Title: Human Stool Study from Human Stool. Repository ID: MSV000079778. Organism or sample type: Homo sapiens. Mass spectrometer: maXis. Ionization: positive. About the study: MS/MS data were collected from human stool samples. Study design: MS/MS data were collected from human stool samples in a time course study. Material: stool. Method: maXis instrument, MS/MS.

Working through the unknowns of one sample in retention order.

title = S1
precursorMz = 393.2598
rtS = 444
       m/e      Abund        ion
  215.1793        100
  327.2646         70
  355.2647         35
  175.1462         27
  161.1324         26  C12H17+
  393.2583         26 precursor
  147.1178         25  C11H15+
  216.1811         25
  107.0853         21   C8H11+
  201.1644         21  C15H21+
  337.2594         20
  229.1595         20
  373.2699         19
  199.1498         18  C15H19+
  143.0847         17
  149.1313         17
  121.1005         16   C9H13+
  328.2695         16
  159.1143         16
  309.2581         16
  145.1009         15  C11H13+
  225.1727         14
  189.1654         13  C14H21+
  333.2453         13 C21H33O3+
  165.1603         12
  197.1334         12  C15H17+
  213.1666         12
  146.1024         11
-> Ion formula probably C21H38NaO5+.

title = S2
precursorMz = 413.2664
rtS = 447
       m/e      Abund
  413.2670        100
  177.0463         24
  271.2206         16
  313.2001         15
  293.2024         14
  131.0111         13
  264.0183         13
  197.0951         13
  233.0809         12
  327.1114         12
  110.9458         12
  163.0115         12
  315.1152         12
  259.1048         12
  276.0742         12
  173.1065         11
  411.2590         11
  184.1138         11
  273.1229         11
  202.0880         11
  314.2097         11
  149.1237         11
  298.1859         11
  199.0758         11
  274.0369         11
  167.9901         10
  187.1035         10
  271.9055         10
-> Ion formula probably C24H38NaO4+. A better scan would help confirm this. Some main peaks are unassigned, so the spectrum may be mixed.

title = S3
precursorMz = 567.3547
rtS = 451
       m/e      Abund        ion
  293.1885        100 C16H25N2O3+
  275.1768         74 C16H23N2O2+
  249.1998         44
  150.0926         43 C9H12NO+
  276.1823         31
  247.1823         27 C15H23N2O+
  124.1122         25  C8H14N+
  294.1950         23 C16H26N2O3+•
  567.3547         23 precursor
  565.3831         21
  251.1975         21 C11H27N2O4+
  159.1143         19 C7H15N2O2+
  145.1050         19
  137.0656         16
  274.1668         16 C13H24NO5+
  291.1707         15 C16H23N2O3+
  525.3126         15 C29H41N4O5+
  298.0662         15
  564.3336         15
  207.0892         14 C9H11N4O2+
  123.0422         14 C5H5N3O+•
  275.0978         14
  159.0060         14
  160.1163         14
  388.2152         14
  180.0319         13
  259.0748         13
  273.1621         13 C16H21N2O2+
-> Ion formula probably C32H47N4O5+.
Structure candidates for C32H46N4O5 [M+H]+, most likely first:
COC(=O)C(Cc1ccccc1)NC(=O)C(CC(C)C)NC(=O)C(Cc1ccccc1)NC(=O)CCCCCCN, p=0.43
not listed, p=0.57

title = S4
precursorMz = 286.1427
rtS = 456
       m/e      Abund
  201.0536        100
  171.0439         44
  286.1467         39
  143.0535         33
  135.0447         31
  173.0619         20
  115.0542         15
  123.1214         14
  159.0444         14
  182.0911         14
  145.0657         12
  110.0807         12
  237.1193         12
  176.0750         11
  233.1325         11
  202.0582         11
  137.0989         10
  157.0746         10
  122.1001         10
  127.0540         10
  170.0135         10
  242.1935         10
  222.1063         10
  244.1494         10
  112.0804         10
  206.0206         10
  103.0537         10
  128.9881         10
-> Ion formula C17H20NO3+; adduct and structure open.

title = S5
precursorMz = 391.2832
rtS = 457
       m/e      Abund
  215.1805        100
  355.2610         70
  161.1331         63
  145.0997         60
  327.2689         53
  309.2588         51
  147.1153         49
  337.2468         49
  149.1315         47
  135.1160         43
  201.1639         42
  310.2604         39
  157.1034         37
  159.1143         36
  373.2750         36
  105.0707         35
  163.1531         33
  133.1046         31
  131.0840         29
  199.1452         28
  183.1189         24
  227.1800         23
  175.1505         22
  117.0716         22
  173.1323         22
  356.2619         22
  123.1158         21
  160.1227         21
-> Ion formula C24H39O4+; adduct and structure open. A better scan would help confirm this.

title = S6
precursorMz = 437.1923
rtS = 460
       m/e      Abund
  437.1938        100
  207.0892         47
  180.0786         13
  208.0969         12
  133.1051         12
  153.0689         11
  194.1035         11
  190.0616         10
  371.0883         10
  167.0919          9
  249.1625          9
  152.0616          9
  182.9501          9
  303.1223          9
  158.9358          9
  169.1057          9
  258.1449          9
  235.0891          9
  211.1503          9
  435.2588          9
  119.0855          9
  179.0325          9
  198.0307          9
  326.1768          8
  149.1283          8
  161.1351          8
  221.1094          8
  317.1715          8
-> Ion formula probably C24H30NaO6+. A better scan would help confirm this.

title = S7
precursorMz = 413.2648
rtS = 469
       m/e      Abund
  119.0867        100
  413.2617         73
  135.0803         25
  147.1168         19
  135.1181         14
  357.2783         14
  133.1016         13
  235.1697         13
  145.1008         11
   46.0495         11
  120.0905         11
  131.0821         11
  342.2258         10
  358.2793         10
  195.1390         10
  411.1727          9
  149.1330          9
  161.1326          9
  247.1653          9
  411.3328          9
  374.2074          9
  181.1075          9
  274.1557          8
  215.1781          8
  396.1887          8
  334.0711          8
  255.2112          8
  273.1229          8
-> By mass alone: 161.1326 C12H17+, 149.1330 C11H17+, 147.1168 C11H15+, 135.1181 C10H15+, 133.1016 C10H13+, 119.0867 C9H11+. Ranked ion formulas (unconfirmed): C21H37N2O6+, score 0.14.

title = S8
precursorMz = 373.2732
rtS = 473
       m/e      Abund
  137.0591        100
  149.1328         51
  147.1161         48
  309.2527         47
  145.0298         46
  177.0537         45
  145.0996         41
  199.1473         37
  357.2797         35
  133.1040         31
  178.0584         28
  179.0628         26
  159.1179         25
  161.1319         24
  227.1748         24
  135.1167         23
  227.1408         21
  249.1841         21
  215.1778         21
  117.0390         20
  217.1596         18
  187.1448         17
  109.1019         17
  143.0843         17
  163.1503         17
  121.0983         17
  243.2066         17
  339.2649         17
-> Ion formula C24H37O3+; adduct and structure open.

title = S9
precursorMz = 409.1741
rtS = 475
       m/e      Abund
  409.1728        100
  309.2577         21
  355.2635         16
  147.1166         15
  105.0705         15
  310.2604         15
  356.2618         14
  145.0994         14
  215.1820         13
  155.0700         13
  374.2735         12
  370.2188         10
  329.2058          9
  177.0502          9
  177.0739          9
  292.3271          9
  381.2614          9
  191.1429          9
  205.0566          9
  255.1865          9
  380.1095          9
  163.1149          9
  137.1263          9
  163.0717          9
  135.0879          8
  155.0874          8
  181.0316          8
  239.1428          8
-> Ion formula probably C21H26N2NaO5+. This ion alone may not settle the call.

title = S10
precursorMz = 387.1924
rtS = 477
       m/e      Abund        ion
  175.0151        100
  331.1313         68 C17H19N2O5+
  147.1185         31
  325.2505         26
  231.0776         20 C12H11N2O3+
  275.0666         19 C13H11N2O5+
  309.2549         16
  227.0467         14 C12H7N2O3+
  213.1650         14  C16H21+
  298.2751         14
  161.1311         14
  145.1022         13  C11H13+
  215.1817         13  C16H23+
  307.2391         12
  353.2391         12
  176.0171         11
  355.2542         11
  133.0997         11
  105.0681         10
  157.1017         10  C12H13+
  194.0256         10
  183.1128          9 C9H15N2O2+
  371.2560          9
  327.2629          9
  148.1173          8
  199.9820          8
  245.1512          8 C11H21N2O4+
  155.0883          7
-> Ion C21H27N2O5+, likely [M+H]+ of C21H26N2O5; structure open.

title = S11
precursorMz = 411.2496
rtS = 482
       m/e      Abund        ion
  119.0861        100   C9H11+
  411.2495         95 precursor
  177.0527         43 C8H10NaO3+
  135.0788         21 C7H12NaO+
  409.1776         17
  107.0870         14   C8H11+
  117.0676         13
  173.0093         13
  222.0613         12
  145.0284         11  C9H5O2+
  331.2110         11
  407.0742         11
  327.2617         10
  277.1844          9
  161.0981          9
  140.9940          9
  275.1891          8
  190.1004          8
  146.0326          8
  177.1702          8
  249.0481          8
  305.1263          8
  277.0642          8
   60.9607          7
   91.0525          7
  136.0069          7
  104.0649          7
  142.0511          7
-> [M+Na]+ of C24H36O4; best candidate, uncertain: 3,12-Diketocholanic acid, CC(CCC(=O)O)C1CCC2C3CCC4CC(=O)CCC4(C)C3CC(=O)C12C. Class: Steroids and steroid derivatives. This ion alone may not settle the call.

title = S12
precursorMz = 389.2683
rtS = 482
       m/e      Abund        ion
  145.1012        100  C11H13+
  325.2521         95 C23H33O+
  147.1170         93  C11H15+
  309.2560         87
  213.1625         53
  355.2624         45
  199.1485         39  C15H19+
  175.0161         39
  353.2442         34
  337.2487         30
  161.1318         30  C12H17+
  335.2379         29 C24H31O+
  331.1303         25
  201.1629         24  C15H21+
  227.1785         23  C17H23+
  159.1177         22  C12H15+
  173.1291         22
  371.2531         21
  133.1034         19
  148.1220         19
  187.1472         18  C14H19+
  326.2563         17
  211.1464         16
  356.2608         16
  307.2425         16  C23H31+
  171.1193         16
  215.1784         15
  197.1273         15
-> [M+H]+ of C24H36O4; best candidate, uncertain: 3,12-Diketocholanic acid, CC(CCC(=O)O)C1CCC2C3CCC4CC(=O)CCC4(C)C3CC(=O)C12C.
Structure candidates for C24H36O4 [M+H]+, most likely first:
3,12-Diketocholanic acid, CC(CCC(=O)O)C1CCC2C3CCC4CC(=O)CCC4(C)C3CC(=O)C12C, p=0.65
7,12-Dioxo-5beta-cholan-24-oic acid, CC(CCC(=O)O)C1CCC2C3C(=O)CC4CCCCC4(C)C3CC(=O)C12C, p=0.03
not listed, p=0.32

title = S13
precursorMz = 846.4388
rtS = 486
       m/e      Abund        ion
  437.1920        100 C33H25O+
  119.0863         98   C9H11+
  415.2101         93 C24H31O6+
  135.0804         41  C9H11O+
  281.1369         27
  416.2162         19
  433.2534         12 C32H33O+
  120.0894         11
  147.0665         11 C6H11O4+
  438.1936          8
  435.2723          7
  300.1081          7 C13H18NO7+
  282.1428          6
  417.2194          6
  107.0851          5   C8H11+
  133.0621          5
  129.0549          4  C6H9O3+
  136.0852          4
  432.2395          4
  434.1760          4
  295.1116          3
  233.0760          3
-> Ion formula probably C48H64NO12+. This ion alone may not settle the call.

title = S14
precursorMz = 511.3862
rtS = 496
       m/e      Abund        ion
  137.1079        100 C8H13N2+
  493.3809         39 C32H49N2O2+
  339.2634         24 C19H35N2O3+
  207.0919         23 C14H11N2+
  475.3620         22
  511.3896         19 precursor
  120.0783         18
  321.2617         17
  476.3753         17 C32H48N2O+•
  191.1477         16
  159.1173         15  C12H15+
  138.1097         15
  135.1177         14  C10H15+
  151.0730         14
  322.2518         13
  128.0683         12
  350.0846         12
  261.0223         12
  187.1464         11
  241.1884         11
  343.7168         11
  491.2825         11
  148.9583         11
  358.1679         11
  333.6644         11
  457.3574         11 C32H45N2+
  121.0652         10   C8H9O+
  121.0849         10
-> Ion formula probably C32H51N2O3+. Class: Steroids and steroid derivatives. A better scan would help confirm this.

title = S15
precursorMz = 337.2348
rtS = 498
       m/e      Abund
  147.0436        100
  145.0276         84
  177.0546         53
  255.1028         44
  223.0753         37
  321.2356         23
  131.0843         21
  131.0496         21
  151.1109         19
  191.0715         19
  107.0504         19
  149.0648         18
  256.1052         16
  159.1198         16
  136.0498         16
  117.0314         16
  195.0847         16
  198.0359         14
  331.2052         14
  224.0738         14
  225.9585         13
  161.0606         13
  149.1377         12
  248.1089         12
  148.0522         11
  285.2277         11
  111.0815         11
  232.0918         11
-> By mass alone: 111.0815 C7H11O+, 107.0504 C7H7O+.

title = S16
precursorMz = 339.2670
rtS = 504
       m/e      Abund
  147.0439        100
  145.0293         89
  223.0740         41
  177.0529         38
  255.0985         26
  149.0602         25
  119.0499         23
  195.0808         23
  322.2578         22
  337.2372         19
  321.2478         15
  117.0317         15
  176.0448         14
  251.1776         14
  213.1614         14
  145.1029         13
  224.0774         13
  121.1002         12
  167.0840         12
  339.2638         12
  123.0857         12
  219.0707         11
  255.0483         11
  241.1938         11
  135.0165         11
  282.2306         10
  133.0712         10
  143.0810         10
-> Ion formula probably C24H35O+. A better scan would help confirm this. Some main peaks are unassigned, so the spectrum may be mixed.

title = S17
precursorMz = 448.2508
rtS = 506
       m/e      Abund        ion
  132.0116        100 C4H6NO2S+
  448.2519         39 precursor
  157.1047         37  C9H17S+
  388.2278         26
  172.0416         21
  402.2473         20 C24H36NO2S+
  133.1045         19  C7H17S+
  403.2542         19 C24H37NO2S+•
  116.0723         18
  117.0710         18    C9H9+
  169.1034         17
  429.1900         17
  105.0718         16
  225.1673         16 C14H25S+
  389.2366         15 C23H35NO2S+•
  319.1638         15
  347.2119         14
  212.0779         14
  139.0558         14   C11H7+
  192.0323         14 C6H10NO4S+
  147.1164         13  C11H15+
  151.0788         13 C6H15O2S+
  179.0855         13  C14H11+
  120.0855         13 C5H14NS+
   62.0378         12
   93.0673         12
  133.0168         12
  352.2488         12 C20H34NO4+
-> Ion formula probably C25H38NO4S+.

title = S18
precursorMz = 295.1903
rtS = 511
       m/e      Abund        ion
  137.0597        100  C8H9O2+
  138.0640         16
  109.0665         12
  203.1772         12
  123.0812         11  C8H11O+
  231.1728         11
  111.0443          8  C6H7O2+
  277.1740          7
  119.0898          7
  161.1346          7
  149.0970          7 C10H13O+
  151.0747          7 C9H11O2+
  125.0586          7
  175.1123          5 C12H15O+
  147.1161          5  C11H15+
  151.1052          5
   97.9925          5
  133.1030          5
  163.1109          4
  150.1006          4
  115.9672          4
  105.0727          4
  165.0913          4
  149.1320          4
  139.0635          3
  249.1934          3
   91.0553          3
  135.0790          3
-> Ion formula C17H27O4+; adduct and structure open. A better scan would help confirm this.

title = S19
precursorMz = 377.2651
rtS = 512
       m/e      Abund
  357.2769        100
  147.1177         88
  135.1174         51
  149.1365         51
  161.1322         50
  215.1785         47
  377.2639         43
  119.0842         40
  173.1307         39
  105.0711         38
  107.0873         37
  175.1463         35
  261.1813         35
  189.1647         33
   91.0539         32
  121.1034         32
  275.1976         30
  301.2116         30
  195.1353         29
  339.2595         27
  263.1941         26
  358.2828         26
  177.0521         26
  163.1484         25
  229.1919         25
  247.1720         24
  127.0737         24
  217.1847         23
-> Ion formula probably C23H37O4+. A better scan would help confirm this. Some main peaks are unassigned, so the spectrum may be mixed.
